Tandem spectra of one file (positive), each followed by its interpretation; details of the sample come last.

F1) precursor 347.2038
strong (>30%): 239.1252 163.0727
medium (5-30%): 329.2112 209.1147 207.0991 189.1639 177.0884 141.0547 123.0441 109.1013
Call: [M+H]+ of C13H26N6O5; best candidate, uncertain: COCNc1nc(N(COC)COC)nc(N(COC)COC)n1. Confidence 0.66. It comes off at 3.7 min.
Peak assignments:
177.0884 C7H9N6+
163.0727 C6H7N6+
141.0547 C7H9O3+
123.0441 C7H7O2+
109.1013 C8H13+
Chance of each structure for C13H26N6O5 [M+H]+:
66% COCNc1nc(N(COC)COC)nc(N(COC)COC)n1
34% something else

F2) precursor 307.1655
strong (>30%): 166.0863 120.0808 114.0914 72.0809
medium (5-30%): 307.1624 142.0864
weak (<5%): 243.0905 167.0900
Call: [M+H]+ of C16H22N2O4; a weak lead is Acetyl-valyl-phenylalanine, CC(=O)NC(C(=O)NC(Cc1ccccc1)C(=O)O)C(C)C or something close to it. Class: Carboxylic acids and derivatives. Confidence 0.54. It comes off at 3.8 min.
Peak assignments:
307.1624 C16H23N2O4+ (precursor)
166.0863 C9H12NO2+
142.0864 C7H12NO2+
120.0808 C8H10N+
114.0914 C6H12NO+
72.0809 C4H10N+
Chance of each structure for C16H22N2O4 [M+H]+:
54% Acetyl-valyl-phenylalanine, CC(=O)NC(C(=O)NC(Cc1ccccc1)C(=O)O)C(C)C
46% something else

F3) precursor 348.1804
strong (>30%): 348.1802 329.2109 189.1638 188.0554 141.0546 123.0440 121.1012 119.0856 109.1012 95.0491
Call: C19H26NO5+; most likely C19H25NO5 as [M+H]+. No structure assigned. Confidence 0.92. It comes off at 3.8 min.
Peak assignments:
348.1802 C19H26NO5+ (precursor)
189.1638 C14H21+
188.0554 C7H10NO5+
141.0546 C7H9O3+
123.0440 C7H7O2+
121.1012 C9H13+
119.0856 C9H11+
109.1012 C8H13+
95.0491 C6H7O+

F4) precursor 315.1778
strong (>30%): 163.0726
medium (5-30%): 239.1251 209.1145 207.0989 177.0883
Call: Ion formula probably C12H23N6O4+. This ion alone may not settle the call. Confidence 0.85. It comes off at 3.7 min.
Peak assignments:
239.1251 C9H15N6O2+ (loss of C3H8O2)
209.1145 C8H13N6O+
163.0726 C6H7N6+

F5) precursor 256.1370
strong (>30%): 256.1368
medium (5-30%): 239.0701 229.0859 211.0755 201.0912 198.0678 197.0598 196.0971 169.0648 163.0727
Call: Formula: undetermined. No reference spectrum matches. It comes off at 3.8 min.

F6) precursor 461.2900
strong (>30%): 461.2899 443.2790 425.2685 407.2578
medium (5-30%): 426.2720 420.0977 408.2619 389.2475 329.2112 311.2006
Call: C27H41O6+; most likely C27H40O6 as [M+H]+. No structure assigned. Class: Steroids and steroid derivatives. Confidence 0.78. It comes off at 3.8 min.
Peak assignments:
461.2899 C27H41O6+ (precursor)
443.2790 C27H39O5+ (loss of H2O)
425.2685 C27H37O4+ (loss of 2 H2O)
407.2578 C27H35O3+ (loss of 3 H2O)
389.2475 C27H33O2+ (loss of H8O4)
329.2112 C21H29O3+
311.2006 C21H27O2+

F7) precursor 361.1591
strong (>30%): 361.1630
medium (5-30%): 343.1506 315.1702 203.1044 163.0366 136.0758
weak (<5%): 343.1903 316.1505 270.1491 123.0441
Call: By mass alone: 136.0758 C8H10NO+, 123.0441 C7H7O2+. Often a marker: 136.0758 (tyrosine immonium); isomers are possible. Formula candidates: C13H26N2NaO8+, score 0.14. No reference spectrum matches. It comes off at 3.7 min.

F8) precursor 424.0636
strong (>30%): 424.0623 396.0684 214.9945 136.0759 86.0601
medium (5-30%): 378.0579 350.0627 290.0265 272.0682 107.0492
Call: C17H18N3O6S2+; most likely C17H17N3O6S2 as [M+H]+. No structure assigned. Confidence 0.88. It comes off at 3.7 min.
Peak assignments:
424.0623 C17H18N3O6S2+ (precursor)
396.0684 C16H18N3O5S2+ (loss of CO)
378.0579 C16H16N3O4S2+ (loss of CH2O2)
350.0627 C15H16N3O3S2+ (loss of C2H2O3)
290.0265 C9H12N3O4S2+
136.0759 C8H10NO+
107.0492 C7H7O+
86.0601 C4H8NO+

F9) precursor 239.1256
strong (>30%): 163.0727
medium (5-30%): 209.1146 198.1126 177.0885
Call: Formula candidates: C11H20NaO4+, score 0.10. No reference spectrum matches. It comes off at 3.7 min.

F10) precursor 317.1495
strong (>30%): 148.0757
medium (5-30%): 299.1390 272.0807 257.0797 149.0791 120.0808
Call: Ion formula probably C17H21N2O4+. Confidence 0.81. It comes off at 3.8 min.
Peak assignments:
299.1390 C17H19N2O3+ (loss of H2O)
148.0757 C9H10NO+
120.0808 C8H10N+

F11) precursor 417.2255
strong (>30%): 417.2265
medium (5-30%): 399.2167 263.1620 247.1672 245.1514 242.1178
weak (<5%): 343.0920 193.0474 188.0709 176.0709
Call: C22H34NaO6+; most likely C22H34O6 as [M+Na]+. No structure assigned. Confidence 0.86. It comes off at 3.8 min.
Peak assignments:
417.2265 C22H34NaO6+ (precursor)
263.1620 C14H24NaO3+
247.1672 C14H24NaO2+
245.1514 C14H22NaO2+
193.0474 C8H10NaO4+
Chance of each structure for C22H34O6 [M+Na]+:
28% Guignardone W, COC1CC(O)C2=C(CC3C(C(C)=CCC(O)C(C)(C)O)CCC3(C)O2)C1=O
8% CC=C(C)C(O)C(C)C=CC=CCCC(O)CC1=C(C)C(=O)C(O)(C(C)O)O1
64% something else

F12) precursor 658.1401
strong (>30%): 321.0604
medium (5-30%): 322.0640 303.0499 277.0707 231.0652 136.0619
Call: Ion formula probably C30H28NO16+. This ion alone may not settle the call. Confidence 0.87. It comes off at 3.8 min.
Peak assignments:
321.0604 C15H13O8+
303.0499 C15H11O7+
277.0707 C14H13O6+
231.0652 C13H11O4+

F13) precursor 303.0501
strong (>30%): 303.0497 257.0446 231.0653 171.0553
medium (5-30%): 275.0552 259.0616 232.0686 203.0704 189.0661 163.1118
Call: Ion formula probably C15H11O7+. This scan alone may not settle the call. Confidence 0.88. It comes off at 3.7 min.
Peak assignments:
303.0497 C15H11O7+ (precursor)
275.0552 C14H11O6+ (loss of CO)
257.0446 C14H9O5+ (loss of CH2O2)
231.0653 C13H11O4+ (loss of C2O3)
203.0704 C12H11O3+ (loss of C3O4)

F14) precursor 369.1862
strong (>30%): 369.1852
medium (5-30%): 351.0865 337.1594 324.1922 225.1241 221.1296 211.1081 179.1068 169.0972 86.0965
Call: Losses from the precursor: CH4O to 337.1594. By mass alone: 169.0972 C8H13N2O2+, 86.0965 C5H12N+. Often a marker: 86.0965 (leucine or isoleucine immonium); isomers are possible. Formula: undetermined. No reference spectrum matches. It comes off at 3.8 min.

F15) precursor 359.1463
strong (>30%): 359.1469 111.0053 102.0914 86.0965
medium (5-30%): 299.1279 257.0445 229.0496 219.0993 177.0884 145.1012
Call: By mass alone: 145.1012 C11H13+, 102.0914 C5H12NO+, 86.0965 C5H12N+. Often a marker: 86.0965 (leucine or isoleucine immonium); isomers are possible. Formula: undetermined. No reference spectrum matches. It comes off at 3.8 min.

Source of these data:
Sample origin: Alternaria
Mass spectrometer: Q Exactive
Material: fungal culture extract
Extract: ethyl acetate
Method: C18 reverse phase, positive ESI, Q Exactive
Time: 3 weeks
Dataset: Chemical and Genetic Fungal Diversity
